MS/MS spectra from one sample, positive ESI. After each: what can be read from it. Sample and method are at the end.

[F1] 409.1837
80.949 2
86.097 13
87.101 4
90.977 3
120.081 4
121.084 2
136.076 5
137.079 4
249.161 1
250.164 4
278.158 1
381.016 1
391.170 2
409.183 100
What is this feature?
Fragments with one fitting formula: 136.076 C8H10NO+, 120.081 C8H10N+, 86.097 C5H12N+. No confident formula. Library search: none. Eluted at 292 s.

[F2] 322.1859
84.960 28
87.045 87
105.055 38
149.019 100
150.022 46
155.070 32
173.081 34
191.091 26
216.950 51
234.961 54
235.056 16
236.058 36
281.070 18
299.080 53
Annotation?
Fragments with one fitting formula: 105.055 C4H9O3+, 87.045 C4H7O2+. No confident formula. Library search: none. Eluted at 299 s.

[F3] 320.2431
81.071 100 C6H9+
93.070 14 C7H9+
99.081 21 C6H11O+
121.101 27 C9H13+
127.076 100 C7H11O2+
133.101 17 C10H13+
139.112 16 C9H15O+
143.070 46 C7H11O3+
145.086 87 C7H13O3+
151.112 19 C10H15O+
167.107 23 C10H15O2+
203.180 19 C15H23+
249.185 28 C16H25O2+
267.195 28 C16H27O3+
Which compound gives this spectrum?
A weak lead: FA 16:1;O3, C16H30O5, [M+NH4]+. (p = 0.78). Eluted at 384 s.

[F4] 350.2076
80.949 1
86.097 88 C5H12N+
89.072 1
114.092 1
120.081 26 C8H10N+
157.134 100 C8H17N2O+
163.112 1
166.086 22 C9H12NO2+
185.129 24 C9H17N2O2+
191.119 3
237.124 4 C12H17N2O3+
240.929 1
279.168 2
Annotation?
[M+H]+ of C18H27N3O4; probably Ile-Ala-Phe, CCC(C)C(N)C(=O)NC(C)C(=O)NC(Cc1ccccc1)C(=O)O or a near isomer. Class: Polypeptides. (p = 0.73). Eluted at 277 s.
Possible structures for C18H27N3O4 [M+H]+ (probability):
Ile-Ala-Phe, CCC(C)C(N)C(=O)NC(C)C(=O)NC(Cc1ccccc1)C(=O)O (73%)
Leu-Ala-Phe, CC(C)CC(N)C(=O)NC(C)C(=O)NC(Cc1ccccc1)C(=O)O (6%)
other (21%)

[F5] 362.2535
79.055 41 C6H7+
81.071 55 C6H9+
93.070 42 C7H9+
107.086 49 C8H11+
109.101 43 C8H13+
119.086 34 C9H11+
125.096 43 C8H13O+
137.096 89 C9H13O+
189.112 39 C9H17O4+
233.154 47 C15H21O2+
273.185 52 C18H25O2+
291.195 100 C18H27O3+
303.145 51
321.155 55
Annotation?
Tentatively delta14-9-PhytoF, CCC(O)C=CC(O)C1CC(O)C(CCCCCCCC(=O)O)O1 or a related isomer (C18H32O6, [M+NH4]+). (p = 0.57). Eluted at 351 s.
Possible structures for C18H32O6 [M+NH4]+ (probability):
delta14-10-PhytoF, CCC(O)C=CC1OC(C(O)CCCCCCCC(=O)O)CC1O (13%)
delta14-9-PhytoF, CCC(O)C=CC(O)C1CC(O)C(CCCCCCCC(=O)O)O1 (9%)
delta10-13-PhytoF, CCC1OC(C(O)C=CC(O)CCCCCCCC(=O)O)CC1O (4%)
FA 18:2+4O, CCC(O)C1CC(O)C(C=CC(O)CCCCCCCC(=O)O)O1 (4%)
other (70%)

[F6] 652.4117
86.097 5
87.045 14 C4H7O2+
89.060 100 C4H9O2+
120.081 8
133.086 57 C6H13O3+
177.112 13 C8H17O4+
199.148 4 C15H19+
215.139 6
312.191 7
314.087 6 C13H16NO8+
314.120 8
398.064 4
403.328 4
548.861 5
What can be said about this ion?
[M+NH4]+ of C28H58O15, probably HO-PEG14-OH, OCCOCCOCCOCCOCCOCCOCCOCCOCCOCCOCCOCCOCCOCCO. Class: Organooxygen compounds. (p = 0.83). Eluted at 289 s.
Possible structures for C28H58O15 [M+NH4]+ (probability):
HO-PEG14-OH, OCCOCCOCCOCCOCCOCCOCCOCCOCCOCCOCCOCCOCCOCCO (83%)
other (17%)

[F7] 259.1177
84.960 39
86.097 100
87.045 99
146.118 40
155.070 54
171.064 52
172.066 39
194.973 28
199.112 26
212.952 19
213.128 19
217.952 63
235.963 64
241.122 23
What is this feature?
Fragments with one fitting formula: 155.070 C8H11O3+, 87.045 C4H7O2+, 86.097 C5H12N+. No confident formula. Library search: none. Eluted at 297 s.

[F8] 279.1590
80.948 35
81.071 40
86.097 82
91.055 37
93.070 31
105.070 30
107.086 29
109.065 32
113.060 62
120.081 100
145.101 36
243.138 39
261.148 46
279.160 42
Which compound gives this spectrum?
Losses from the precursor: H2O to 261.148, 2 H2O to 243.138. Fragments with one fitting formula: 145.101 C11H13+, 120.081 C8H10N+, 113.060 C6H9O2+, 109.065 C7H9O+, 107.086 C8H11+, 105.070 C8H9+, 93.070 C7H9+, 91.055 C7H7+, 86.097 C5H12N+, 81.071 C6H9+. No confident formula. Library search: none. Eluted at 309 s.

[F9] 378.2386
79.055 33 C6H7+
81.071 27 C6H9+
86.097 79 C5H12N+
93.070 26 C7H9+
95.050 26 C6H7O+
95.086 31 C7H11+
120.081 100 C8H10N+
125.096 26 C8H13O+
135.081 27 C9H11O+
159.081 29 C11H11O+
185.165 78 C10H21N2O+
213.160 26 C11H21N2O2+
219.151 42
289.180 39 C18H25O3+
Identity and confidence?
Tentatively Ile-Val-Phe, CCC(C)C(N)C(=O)NC(C(=O)NC(Cc1ccccc1)C(=O)O)C(C)C or a related isomer (C20H31N3O4, [M+H]+). Class: Polypeptides. This scan alone may not settle the call. (p = 0.51). Eluted at 308 s.
Possible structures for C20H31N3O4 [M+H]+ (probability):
Ile-Val-Phe, CCC(C)C(N)C(=O)NC(C(=O)NC(Cc1ccccc1)C(=O)O)C(C)C (11%)
Leu-Val-Phe, CC(C)CC(N)C(=O)NC(C(=O)NC(Cc1ccccc1)C(=O)O)C(C)C (8%)
Val-Leu-Phe, CC(C)CC(NC(=O)C(N)C(C)C)C(=O)NC(Cc1ccccc1)C(=O)O (5%)
Val-Ile-Phe, CCC(C)C(NC(=O)C(N)C(C)C)C(=O)NC(Cc1ccccc1)C(=O)O (5%)
other (71%)

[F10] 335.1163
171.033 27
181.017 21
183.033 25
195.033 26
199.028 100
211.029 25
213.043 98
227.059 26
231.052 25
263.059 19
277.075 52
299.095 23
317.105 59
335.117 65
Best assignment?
Losses from the precursor: H2O to 317.105, 2 H2O to 299.095. Formula candidates: C14H23O7S+ 0.16. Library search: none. Eluted at 345 s.

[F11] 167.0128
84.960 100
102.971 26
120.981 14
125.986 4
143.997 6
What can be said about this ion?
Reads as inorganic or metal-containing ion. (p = 0.80). Eluted at 294 s.

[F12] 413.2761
86.097 100 C5H12N+
116.071 33 C5H10NO2+
141.102 6 C7H13N2O+
157.134 48 C8H17N2O+
169.098 7 C8H13N2O2+
183.149 7 C10H19N2O+
185.129 52 C9H17N2O2+
211.144 6 C11H19N2O2+
229.155 63 C11H21N2O3+
298.213 8 C15H28N3O3+
300.193 11 C14H26N3O4+
325.163 6
326.166 18
413.278 7 precursor
Annotation?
Tentatively CCC(C)C(N)C(=O)NC(CC(C)C)C(=O)NC(C)C(=O)N1CCCC1C(=O)O or a related isomer (C20H36N4O5, [M+H]+). Class: Polypeptides. (p = 0.51). Eluted at 282 s.

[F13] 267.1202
109.101 1 C8H13+
133.101 1
147.081 1
192.987 2
193.084 3 C9H14NaO3+
202.971 4
209.079 25 C9H14NaO4+
220.982 15
231.138 1
235.094 2 C11H16NaO4+
243.996 1
249.110 5 C12H18NaO4+
249.149 2
267.120 100 precursor
Best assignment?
Tentative composition C12H20NaO5+. (p = 0.83). Eluted at 329 s.

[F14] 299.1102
81.070 4 C6H9+
83.050 5 C5H7O+
84.960 6
107.086 8 C8H11+
111.044 5 C6H7O2+
116.071 6
135.081 10 C9H11O+
195.063 24 C8H12NaO4+
213.073 40 C8H14NaO5+
216.951 13
234.926 5
234.960 9
263.165 8
299.110 100 precursor
What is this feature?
Tentative composition C12H20NaO7+. (p = 0.88). Eluted at 306 s.

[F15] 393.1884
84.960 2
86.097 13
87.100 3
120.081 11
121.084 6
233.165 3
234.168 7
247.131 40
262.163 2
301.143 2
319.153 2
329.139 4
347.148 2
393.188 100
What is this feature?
Losses from the precursor: C6H10O4 to 247.131. Fragments with one fitting formula: 120.081 C8H10N+, 86.097 C5H12N+. No confident formula. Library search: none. Eluted at 337 s.

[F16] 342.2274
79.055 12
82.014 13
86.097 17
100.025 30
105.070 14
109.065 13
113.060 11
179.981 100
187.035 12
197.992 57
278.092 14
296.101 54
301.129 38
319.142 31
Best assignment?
Likely formula C18H28O5 ([M+NH4]+, ion C18H32NO5+). Much of the strong signal is not assigned to this ion. Eluted at 343 s.

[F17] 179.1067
84.960 13
91.055 11 C7H7+
93.070 12 C7H9+
95.050 9 C6H7O+
97.992 7
105.070 18 C8H9+
107.086 24 C8H11+
119.086 14 C9H11+
121.065 8 C8H9O+
128.019 11
133.101 58 C10H13+
151.112 7 C10H15O+
161.096 34 C11H13O+
179.106 100 precursor
Annotation?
Likely formula C11H14O2 ([M+H]+, ion C11H15O2+). (p = 0.75). Eluted at 297 s.
Possible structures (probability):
Loliolide, CC1(C)CC(O)CC2(C)OC(=O)C=C12 as [M+H-H2O]+ (19%)
4a,7-dimethyl-6,8a-dihydro-5H-chromen-2-one, CC1=CC2OC(=O)C=CC2(C)CC1 as [M+H]+ (4%)
other (77%)

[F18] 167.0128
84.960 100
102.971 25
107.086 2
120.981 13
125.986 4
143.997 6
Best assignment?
Reads as inorganic or metal-containing ion. (p = 0.80). Eluted at 325 s.

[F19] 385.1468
109.027 1
119.019 1
127.037 2 C4H8NaO3+
145.035 1
187.045 1
195.063 24 C8H12NaO4+
213.074 34 C8H14NaO5+
231.072 1 C6H15O9+
233.027 1 C6H10NaO8+
273.084 1
281.100 30 C12H18NaO6+
299.110 28 C12H20NaO7+
339.106 1
385.147 100 precursor
What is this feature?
[M+Na]+ of C16H26O9, probably CC(O)CC(=O)OC(C)CC(=O)OC(C)CC(=O)OC(C)CC(=O)O. Class: Carboxylic acids and derivatives. (p = 0.78). Eluted at 368 s.
Possible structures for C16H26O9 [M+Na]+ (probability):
CC(O)CC(=O)OC(C)CC(=O)OC(C)CC(=O)OC(C)CC(=O)O (78%)
other (22%)

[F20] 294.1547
87.045 100 C4H7O2+
105.055 31 C4H9O3+
155.070 28 C8H11O3+
173.081 28 C8H13O4+
191.091 21 C8H15O5+
259.117 5 C12H19O6+
277.128 2
What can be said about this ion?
[M+NH4]+ of C12H20O7; best candidate, uncertain: 3R-[3R-(3R-Hydroxybutyryloxy)-butyryloxy)buteric acid, CC(O)CC(=O)OC(C)CC(=O)OC(C)CC(=O)O. (p = 0.70). Eluted at 301 s.
Possible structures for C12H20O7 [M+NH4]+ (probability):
3R-[3R-(3R-Hydroxybutyryloxy)-butyryloxy)buteric acid, CC(O)CC(=O)OC(C)CC(=O)OC(C)CC(=O)O (70%)
other (30%)

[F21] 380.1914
86.097 1
87.045 100 C4H7O2+
97.065 2
105.055 19 C4H9O3+
109.101 2
155.070 69 C8H11O3+
173.081 39 C8H13O4+
191.091 27 C8H15O5+
241.108 5
259.118 27 C12H19O6+
277.128 10 C12H21O7+
339.148 3
345.156 2
362.270 5
Best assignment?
[M+NH4]+ of C16H26O9, probably CC(O)CC(=O)OC(C)CC(=O)OC(C)CC(=O)OC(C)CC(=O)O. Class: Carboxylic acids and derivatives. (p = 0.71). Eluted at 374 s.
Possible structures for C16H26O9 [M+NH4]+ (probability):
CC(O)CC(=O)OC(C)CC(=O)OC(C)CC(=O)OC(C)CC(=O)O (71%)
other (29%)

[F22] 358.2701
86.097 100 C5H12N+
132.102 3
199.181 54 C11H23N2O+
227.176 20 C12H23N2O2+
245.186 8 C12H25N2O3+
What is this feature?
Likely formula C18H35N3O4 ([M+H]+, ion C18H36N3O4+). (p = 0.99). Eluted at 313 s.
Possible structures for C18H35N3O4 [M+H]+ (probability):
Leu-leu-leu, CC(C)CC(N)C(=O)NC(CC(C)C)C(=O)NC(CC(C)C)C(=O)O (15%)
Ile-Ile-Ile, CCC(C)C(N)C(=O)NC(C(=O)NC(C(=O)O)C(C)CC)C(C)CC (4%)
other (81%)

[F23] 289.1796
90.977 47
109.065 19 C7H9O+
119.086 18 C9H11+
135.081 13 C9H11O+
145.101 16 C11H13+
147.081 20 C10H11O+
159.080 25 C11H11O+
161.096 13 C11H13O+
173.096 14 C12H13O+
220.934 17
229.159 27 C16H21O+
233.117 44 C14H17O3+
271.169 33 C18H23O2+
289.180 100 precursor
What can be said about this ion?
Ion formula C18H25O3+; adduct and structure open. (p = 0.99). Eluted at 362 s.

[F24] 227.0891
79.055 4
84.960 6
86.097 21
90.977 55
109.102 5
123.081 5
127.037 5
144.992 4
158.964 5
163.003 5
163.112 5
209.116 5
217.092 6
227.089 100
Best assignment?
No confident formula. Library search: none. Eluted at 263 s.

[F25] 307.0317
81.071 4
95.050 4 C6H7O+
105.070 4
114.092 13
120.081 16
135.081 5
166.086 12
220.000 5 C9H6N3S2+
235.995 20 C9H6N3OS2+
247.995 67 C10H6N3OS2+
265.021 100 C10H9N4OS2+
271.170 4
289.179 10
307.032 11 precursor
Identity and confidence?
Tentative composition C12H11N4O2S2+. (p = 0.54). Eluted at 328 s.

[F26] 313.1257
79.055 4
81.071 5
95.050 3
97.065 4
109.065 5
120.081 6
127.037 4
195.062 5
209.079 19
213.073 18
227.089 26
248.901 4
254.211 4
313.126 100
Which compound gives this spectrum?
Fragments with one fitting formula: 120.081 C8H10N+, 109.065 C7H9O+, 97.065 C6H9O+, 95.050 C6H7O+, 79.055 C6H7+. Formula candidates: C13H22NaO7+ 0.28. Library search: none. Eluted at 349 s.

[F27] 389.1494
107.050 1
195.063 2
246.091 1
263.091 1
273.116 2
274.087 10 C18H12NO2+
288.091 1
288.138 6 C20H18NO+
289.097 4 C18H13N2O2+
290.081 1
316.132 1
343.144 72 C22H19N2O2+
371.183 3
389.149 100 precursor
Best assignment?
Tentative composition C23H21N2O4+. (p = 0.79). Eluted at 387 s.

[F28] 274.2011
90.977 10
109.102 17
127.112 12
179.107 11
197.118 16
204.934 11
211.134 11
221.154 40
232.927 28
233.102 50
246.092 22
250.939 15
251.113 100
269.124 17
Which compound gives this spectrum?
Likely formula C14H24O4 ([M+NH4]+, ion C14H28NO4+). Much of the strong signal is not assigned to this ion. Eluted at 391 s.

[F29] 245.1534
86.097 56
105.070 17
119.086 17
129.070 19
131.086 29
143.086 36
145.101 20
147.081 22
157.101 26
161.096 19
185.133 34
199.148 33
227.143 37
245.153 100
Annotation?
Losses from the precursor: H2O to 227.143, CH2O2 to 199.148, C2H4O2 to 185.133. Fragments with one fitting formula: 157.101 C12H13+, 145.101 C11H13+, 143.086 C11H11+, 131.086 C10H11+, 129.070 C10H9+, 119.086 C9H11+, 105.070 C8H9+, 86.097 C5H12N+. No confident formula. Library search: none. Eluted at 356 s.

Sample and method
Source given for the study: environmental samples
Acquired on: Q Exactive
Preparation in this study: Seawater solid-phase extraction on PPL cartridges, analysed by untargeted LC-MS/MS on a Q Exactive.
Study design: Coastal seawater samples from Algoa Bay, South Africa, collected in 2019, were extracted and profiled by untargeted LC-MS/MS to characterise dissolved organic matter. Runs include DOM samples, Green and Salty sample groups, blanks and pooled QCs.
Material: coastal sea water DOM
Extract: PPL solid-phase extraction
Project: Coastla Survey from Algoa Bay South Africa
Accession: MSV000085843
